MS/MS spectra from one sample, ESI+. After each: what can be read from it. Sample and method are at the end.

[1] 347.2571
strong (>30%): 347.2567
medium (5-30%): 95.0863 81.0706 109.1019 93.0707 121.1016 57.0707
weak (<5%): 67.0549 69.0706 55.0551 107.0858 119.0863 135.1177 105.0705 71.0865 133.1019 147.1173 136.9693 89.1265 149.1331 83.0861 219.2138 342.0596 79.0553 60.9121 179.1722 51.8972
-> Fragments with one fitting formula: 149.1331 C11H17+, 147.1173 C11H15+, 135.1177 C10H15+, 133.1019 C10H13+, 121.1016 C9H13+, 119.0863 C9H11+, 109.1019 C8H13+, 107.0858 C8H11+, 105.0705 C8H9+, 95.0863 C7H11+, 93.0707 C7H9+, 83.0861 C6H11+, 81.0706 C6H9+, 79.0553 C6H7+, 71.0865 C5H11+, 69.0706 C5H9+, 67.0549 C5H7+, 57.0707 C4H9+, 55.0551 C4H7+. No formula scored well. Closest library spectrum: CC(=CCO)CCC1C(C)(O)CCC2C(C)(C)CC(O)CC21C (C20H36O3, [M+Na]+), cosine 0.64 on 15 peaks; too weak to name it. Retention 7.5 min.

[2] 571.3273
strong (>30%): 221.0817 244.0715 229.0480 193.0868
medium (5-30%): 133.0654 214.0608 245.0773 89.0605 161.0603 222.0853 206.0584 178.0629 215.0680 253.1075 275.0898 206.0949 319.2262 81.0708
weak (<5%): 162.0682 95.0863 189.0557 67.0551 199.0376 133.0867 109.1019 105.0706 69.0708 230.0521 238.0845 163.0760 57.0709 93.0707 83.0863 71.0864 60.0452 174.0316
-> Fragments with one fitting formula: 89.0605 C4H9O2+, 81.0708 C6H9+. No formula scored well. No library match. Retention 7.6 min.

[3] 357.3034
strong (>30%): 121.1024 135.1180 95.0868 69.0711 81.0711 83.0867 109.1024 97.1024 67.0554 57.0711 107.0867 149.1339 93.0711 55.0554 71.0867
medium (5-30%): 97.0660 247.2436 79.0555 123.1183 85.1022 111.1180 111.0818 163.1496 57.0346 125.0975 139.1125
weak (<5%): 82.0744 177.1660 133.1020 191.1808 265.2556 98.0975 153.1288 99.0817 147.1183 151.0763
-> Fragments with one fitting formula: 139.1125 C9H15O+, 135.1180 C10H15+, 111.1180 C8H15+, 85.1022 C6H13+. No formula scored well. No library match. Retention 7.6 min.

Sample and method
Source: Euphorbiaceae
Mass spectrometer: Q-Exactive Plus
Preparation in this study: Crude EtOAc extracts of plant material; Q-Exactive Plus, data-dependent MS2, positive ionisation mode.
Method: Q-Exactive Plus, ddMS2, positive mode
Extract: ethyl acetate
Setting: New Caledonia
Material: plant crude extract
Dataset: New Caledonian Euphorbiaceae part1
Repository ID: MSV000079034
